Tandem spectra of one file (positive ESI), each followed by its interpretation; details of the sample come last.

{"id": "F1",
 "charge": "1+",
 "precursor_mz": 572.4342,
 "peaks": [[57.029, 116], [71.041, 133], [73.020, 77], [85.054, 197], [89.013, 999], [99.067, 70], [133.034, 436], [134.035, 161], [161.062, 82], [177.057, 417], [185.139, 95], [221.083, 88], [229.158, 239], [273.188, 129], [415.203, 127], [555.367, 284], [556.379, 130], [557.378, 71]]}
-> Tentative composition C28H62NO10+. This scan alone may not settle the call. Much of the strong signal is not assigned to this ion. Elutes at 140 s.

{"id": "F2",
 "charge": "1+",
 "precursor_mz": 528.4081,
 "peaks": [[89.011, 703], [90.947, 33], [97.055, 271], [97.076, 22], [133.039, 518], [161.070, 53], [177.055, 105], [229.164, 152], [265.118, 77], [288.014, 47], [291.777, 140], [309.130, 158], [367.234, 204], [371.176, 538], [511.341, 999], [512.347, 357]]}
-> Composition C26H58NO9+; not identified further. This scan alone may not settle the call. Elutes at 141 s.

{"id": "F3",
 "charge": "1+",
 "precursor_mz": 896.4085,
 "peaks": [[68.987, 158], [155.019, 104, "C3H7O7+"], [212.032, 66], [241.049, 94, "C14H9O4+"], [259.062, 60], [345.101, 44, "C11H21O12+"], [431.141, 99], [535.219, 46, "C20H39O16+"], [684.889, 64], [690.266, 54], [707.305, 48, "C32H51O17+"], [794.318, 62, "C38H52NO17+"], [794.363, 47], [878.202, 55], [879.401, 32], [879.480, 30], [880.386, 49, "C39H62NO21+ loss of CH4"], [896.410, 999, "C40H66NO21+ precursor"]]}
-> Composition C40H66NO21+; not identified further. This scan alone may not settle the call. (p = 0.91). Elutes at 133 s.

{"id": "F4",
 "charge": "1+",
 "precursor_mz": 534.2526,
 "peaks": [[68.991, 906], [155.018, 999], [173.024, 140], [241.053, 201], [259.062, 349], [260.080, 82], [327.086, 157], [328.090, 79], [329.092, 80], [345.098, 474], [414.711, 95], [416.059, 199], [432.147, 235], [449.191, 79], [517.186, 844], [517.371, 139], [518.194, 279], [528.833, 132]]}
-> Composition C24H40NO12+; not identified further. This scan alone may not settle the call. Elutes at 134 s.

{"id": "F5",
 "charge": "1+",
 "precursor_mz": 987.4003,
 "peaks": [[140.164, 92], [243.061, 94, "C12H12NaO4+"], [368.048, 56], [525.195, 52], [643.215, 93], [982.634, 44], [987.411, 999, "C44H68NaO23+ precursor"]]}
-> Likely formula C44H68O23 ([M+Na]+, ion C44H68NaO23+). This scan alone may not settle the call. (p = 0.90). Elutes at 137 s.
Structure candidates for C44H68O23 [M+Na]+, most likely first: CC(O)CC(=O)OC(C)CC(=O)OC(C)CC(=O)OC(C)CC(=O)OC(C)CC(=O)OC(C)CC(=O)OC(C)CC(=O)OC(C)CC(=O)OC(C)CC(=O)OC(C)CC(=O)OC(C)CC(=O)O (in silico): 18% | not listed: 82%

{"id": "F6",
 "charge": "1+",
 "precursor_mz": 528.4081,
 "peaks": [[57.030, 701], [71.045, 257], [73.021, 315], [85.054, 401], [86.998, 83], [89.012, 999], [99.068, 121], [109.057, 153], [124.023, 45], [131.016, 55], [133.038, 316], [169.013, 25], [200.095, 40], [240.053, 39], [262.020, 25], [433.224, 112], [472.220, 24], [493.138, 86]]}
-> Tentative composition C26H58NO9+. This scan alone may not settle the call. Much of the strong signal is not assigned to this ion. Elutes at 142 s.

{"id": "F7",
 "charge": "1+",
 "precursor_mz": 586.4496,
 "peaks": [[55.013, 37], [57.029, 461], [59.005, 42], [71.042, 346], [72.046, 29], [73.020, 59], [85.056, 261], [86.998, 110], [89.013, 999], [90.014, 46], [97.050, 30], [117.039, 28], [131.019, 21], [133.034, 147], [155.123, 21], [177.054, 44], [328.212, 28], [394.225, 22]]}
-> Composition C29H64NO10+; not identified further. This scan alone may not settle the call. Much of the strong signal is not assigned to this ion. Elutes at 147 s.

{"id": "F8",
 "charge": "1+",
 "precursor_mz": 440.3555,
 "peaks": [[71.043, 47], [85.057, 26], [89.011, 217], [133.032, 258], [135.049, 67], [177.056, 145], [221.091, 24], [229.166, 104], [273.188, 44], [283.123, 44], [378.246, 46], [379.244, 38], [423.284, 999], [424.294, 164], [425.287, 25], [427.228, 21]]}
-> Composition C22H50NO7+; not identified further. This scan alone may not settle the call. Much of the strong signal is not assigned to this ion. Elutes at 143 s.

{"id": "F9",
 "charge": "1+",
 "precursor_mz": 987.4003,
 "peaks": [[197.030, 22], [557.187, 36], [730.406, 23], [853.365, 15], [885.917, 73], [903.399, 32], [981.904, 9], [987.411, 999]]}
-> Composition C44H68NaO23+; not identified further. This scan alone may not settle the call. Elutes at 137 s.

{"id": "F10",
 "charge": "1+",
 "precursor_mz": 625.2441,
 "peaks": [[57.025, 116], [71.045, 152], [105.022, 195], [115.034, 172], [174.015, 106], [191.051, 45, "C5H12NaO6+"], [195.009, 459], [196.012, 66], [281.043, 999], [281.949, 81], [283.057, 72], [292.060, 75], [327.049, 41], [367.087, 253], [368.082, 112], [453.121, 107], [539.153, 65], [625.235, 125]]}
-> [M+Na]+ of C28H42O14; best candidate, uncertain: CC1CC(=O)OC(C)CC(=O)OC(C)CC(=O)OC(C)CC(=O)OC(C)CC(=O)OC(C)CC(=O)OC(C)CC(=O)O1. Class: Carboxylic acids and derivatives. This scan alone may not settle the call. (p = 0.53). Elutes at 140 s.
Structure candidates for C28H42O14 [M+Na]+, most likely first: CC1CC(=O)OC(C)CC(=O)OC(C)CC(=O)OC(C)CC(=O)OC(C)CC(=O)OC(C)CC(=O)OC(C)CC(=O)O1: 53% | CCC1OC(=O)C(CC)OC(=O)C(CC)OC(=O)C(CC)OC(=O)C(CC)OC(=O)C(CC)OC(=O)C(CC)OC1=O: 6% | not listed: 41%

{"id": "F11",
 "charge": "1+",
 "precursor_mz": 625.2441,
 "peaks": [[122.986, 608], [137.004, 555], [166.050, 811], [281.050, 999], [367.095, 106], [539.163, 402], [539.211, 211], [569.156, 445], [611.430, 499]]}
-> Composition C28H42NaO14+; not identified further. This scan alone may not settle the call. Elutes at 140 s.

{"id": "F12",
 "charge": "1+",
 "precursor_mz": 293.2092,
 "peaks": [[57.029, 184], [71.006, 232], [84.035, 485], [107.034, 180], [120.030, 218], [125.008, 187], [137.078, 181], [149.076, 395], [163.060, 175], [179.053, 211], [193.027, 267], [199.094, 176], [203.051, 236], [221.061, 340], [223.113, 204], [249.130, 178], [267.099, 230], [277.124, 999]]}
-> Composition C18H29O3+; not identified further. This scan alone may not settle the call. Elutes at 134 s.

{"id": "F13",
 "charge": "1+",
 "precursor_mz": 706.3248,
 "peaks": [[69.032, 46, "C4H5O+"], [155.066, 206], [241.105, 83, "C12H17O5+"], [259.125, 8], [327.138, 86, "C23H19O2+"], [328.150, 19], [345.138, 22, "C12H25O11+"], [413.183, 21, "C20H29O9+"], [427.483, 40], [431.178, 24], [432.177, 17], [499.200, 23, "C20H35O14+"], [518.227, 44], [660.140, 23], [689.297, 147, "C32H49O16+ loss of NH3"], [690.346, 12], [706.331, 999, "C32H52NO16+ precursor"]]}
-> Tentative composition C32H52NO16+. This scan alone may not settle the call. (p = 0.83). Elutes at 146 s.

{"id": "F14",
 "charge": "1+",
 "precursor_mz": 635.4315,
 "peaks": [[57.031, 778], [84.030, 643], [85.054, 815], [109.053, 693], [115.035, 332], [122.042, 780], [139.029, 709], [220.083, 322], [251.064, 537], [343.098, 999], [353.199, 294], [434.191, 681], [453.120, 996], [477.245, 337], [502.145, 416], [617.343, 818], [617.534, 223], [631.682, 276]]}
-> Composition C31H64NaO11+; not identified further. This ion alone may not settle the call. Elutes at 147 s.

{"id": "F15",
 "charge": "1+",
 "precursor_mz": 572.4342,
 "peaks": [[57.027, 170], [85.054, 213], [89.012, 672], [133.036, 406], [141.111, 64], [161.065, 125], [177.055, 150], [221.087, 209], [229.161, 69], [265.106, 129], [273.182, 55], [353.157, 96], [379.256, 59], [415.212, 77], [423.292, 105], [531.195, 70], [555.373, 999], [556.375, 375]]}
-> Composition C28H62NO10+; not identified further. This scan alone may not settle the call. Elutes at 140 s.

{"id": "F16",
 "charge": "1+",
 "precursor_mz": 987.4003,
 "peaks": [[281.040, 162], [299.028, 422], [363.089, 155], [367.079, 85], [367.676, 70], [385.092, 70], [453.119, 92], [539.175, 100], [557.187, 83], [627.218, 76, "C27H40NaO15+"], [643.222, 334], [659.287, 89], [729.277, 73], [797.264, 251], [815.310, 90], [854.487, 104], [872.452, 79], [987.414, 999]]}
-> Likely formula C44H68O23 ([M+Na]+, ion C44H68NaO23+). Class: Carboxylic acids and derivatives. This scan alone may not settle the call. (p = 0.90). Elutes at 137 s.
Structure candidates for C44H68O23 [M+Na]+, most likely first: CC(O)CC(=O)OC(C)CC(=O)OC(C)CC(=O)OC(C)CC(=O)OC(C)CC(=O)OC(C)CC(=O)OC(C)CC(=O)OC(C)CC(=O)OC(C)CC(=O)OC(C)CC(=O)OC(C)CC(=O)O (in silico): 18% | not listed: 82%

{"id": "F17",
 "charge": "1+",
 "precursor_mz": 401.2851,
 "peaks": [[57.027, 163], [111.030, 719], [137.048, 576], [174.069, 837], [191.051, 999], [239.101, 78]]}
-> Tentative composition C20H42NaO6+. This ion alone may not settle the call. Elutes at 143 s.

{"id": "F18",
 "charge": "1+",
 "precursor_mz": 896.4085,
 "peaks": [[68.990, 500], [87.000, 26], [105.011, 49], [155.017, 999, "C3H7O7+"], [156.025, 167], [173.026, 45], [241.056, 85, "C7H13O9+"], [242.061, 26], [243.053, 40], [259.066, 170, "C7H15O10+"], [277.077, 71, "C7H17O11+"], [279.093, 39], [345.103, 36], [363.128, 49, "C15H23O10+"], [484.069, 26], [563.318, 45, "C31H47O9+"], [618.711, 50], [879.490, 41]]}
-> [M+NH4]+ of C40H62O21; best candidate, uncertain: CC(O)CC(=O)OC(C)CC(=O)OC(C)CC(=O)OC(C)CC(=O)OC(C)CC(=O)OC(C)CC(=O)OC(C)CC(=O)OC(C)CC(=O)OC(C)CC(=O)OC(C)CC(=O)O. This scan alone may not settle the call. (p = 0.69). Elutes at 133 s.
Structure candidates for C40H62O21 [M+NH4]+, most likely first: CC(O)CC(=O)OC(C)CC(=O)OC(C)CC(=O)OC(C)CC(=O)OC(C)CC(=O)OC(C)CC(=O)OC(C)CC(=O)OC(C)CC(=O)OC(C)CC(=O)OC(C)CC(=O)O: 69% | not listed: 31%

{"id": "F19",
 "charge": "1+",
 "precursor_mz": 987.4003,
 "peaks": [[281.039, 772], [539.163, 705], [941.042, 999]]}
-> Composition C44H68NaO23+; not identified further. This scan alone may not settle the call. Elutes at 136 s.

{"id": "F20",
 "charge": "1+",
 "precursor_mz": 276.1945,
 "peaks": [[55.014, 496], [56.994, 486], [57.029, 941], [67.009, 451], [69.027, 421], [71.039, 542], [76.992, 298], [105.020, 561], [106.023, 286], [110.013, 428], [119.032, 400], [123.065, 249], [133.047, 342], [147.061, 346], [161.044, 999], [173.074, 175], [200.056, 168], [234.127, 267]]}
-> Composition C17H26NO2+; not identified further. This scan alone may not settle the call. Much of the strong signal is not assigned to this ion. Elutes at 139 s.

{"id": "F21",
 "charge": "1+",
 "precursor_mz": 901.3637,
 "peaks": [[195.007, 18], [258.053, 38], [367.086, 36], [471.124, 63], [539.168, 10, "C23H32NaO13+"], [554.185, 20], [625.200, 36, "C25H37O18+"], [643.243, 35], [718.406, 13], [797.334, 7], [901.365, 999, "C40H62NaO21+ precursor"]]}
-> [M+Na]+ of C40H62O21, probably CC(O)CC(=O)OC(C)CC(=O)OC(C)CC(=O)OC(C)CC(=O)OC(C)CC(=O)OC(C)CC(=O)OC(C)CC(=O)OC(C)CC(=O)OC(C)CC(=O)OC(C)CC(=O)O. This scan alone may not settle the call. (p = 0.71). Elutes at 133 s.
Structure candidates for C40H62O21 [M+Na]+, most likely first: CC(O)CC(=O)OC(C)CC(=O)OC(C)CC(=O)OC(C)CC(=O)OC(C)CC(=O)OC(C)CC(=O)OC(C)CC(=O)OC(C)CC(=O)OC(C)CC(=O)OC(C)CC(=O)O: 71% | not listed: 29%

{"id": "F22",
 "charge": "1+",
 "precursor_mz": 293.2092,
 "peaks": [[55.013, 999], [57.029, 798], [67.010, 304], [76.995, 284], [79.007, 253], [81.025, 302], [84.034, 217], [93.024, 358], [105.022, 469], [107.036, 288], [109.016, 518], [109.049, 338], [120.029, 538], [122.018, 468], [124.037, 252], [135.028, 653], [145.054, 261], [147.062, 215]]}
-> Tentative composition C18H29O3+. This scan alone may not settle the call. Much of the strong signal is not assigned to this ion. Elutes at 135 s.

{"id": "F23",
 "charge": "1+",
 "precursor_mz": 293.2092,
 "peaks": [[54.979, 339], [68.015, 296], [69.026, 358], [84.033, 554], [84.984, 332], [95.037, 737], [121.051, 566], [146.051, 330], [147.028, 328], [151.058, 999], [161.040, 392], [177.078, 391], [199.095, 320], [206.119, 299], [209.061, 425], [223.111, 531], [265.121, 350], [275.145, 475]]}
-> Composition C18H29O3+; not identified further. This scan alone may not settle the call. Much of the strong signal is not assigned to this ion. Elutes at 134 s.

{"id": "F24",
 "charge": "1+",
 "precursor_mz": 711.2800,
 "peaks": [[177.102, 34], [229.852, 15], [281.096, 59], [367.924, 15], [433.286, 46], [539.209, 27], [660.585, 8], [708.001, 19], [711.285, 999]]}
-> Likely formula C32H48O16 ([M+Na]+, ion C32H48NaO16+). This scan alone may not settle the call. (p = 0.92). Elutes at 146 s.
Structure candidates for C32H48O16 [M+Na]+, most likely first: CC1CC(=O)OC(C)CC(=O)OC(C)CC(=O)OC(C)CC(=O)OC(C)CC(=O)OC(C)CC(=O)OC(C)CC(=O)OC(C)CC(=O)O1: 41% | CCC1OC(=O)C(CC)OC(=O)C(CC)OC(=O)C(CC)OC(=O)C(CC)OC(=O)C(CC)OC(=O)C(CC)OC(=O)C(CC)OC1=O: 7% | not listed: 52%

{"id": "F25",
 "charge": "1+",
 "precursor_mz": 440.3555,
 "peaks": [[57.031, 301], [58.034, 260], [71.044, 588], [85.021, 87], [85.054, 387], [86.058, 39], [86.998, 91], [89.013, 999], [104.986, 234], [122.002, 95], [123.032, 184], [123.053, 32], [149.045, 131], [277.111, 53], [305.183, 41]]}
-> Tentative composition C22H50NO7+. This scan alone may not settle the call. Much of the strong signal is not assigned to this ion. Elutes at 143 s.

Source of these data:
Source: Antarctic bacteria
Instrument: Agilent QTOF
Preparation in this study: In situ ethyl acetate extraction of 7-day cultures at 15 °C, dried, resuspended in methanol; 1 µL on Zorbax C8 RRHD column, water/acetonitrile gradient, Agilent QTOF MS/MS at 20 eV.
Data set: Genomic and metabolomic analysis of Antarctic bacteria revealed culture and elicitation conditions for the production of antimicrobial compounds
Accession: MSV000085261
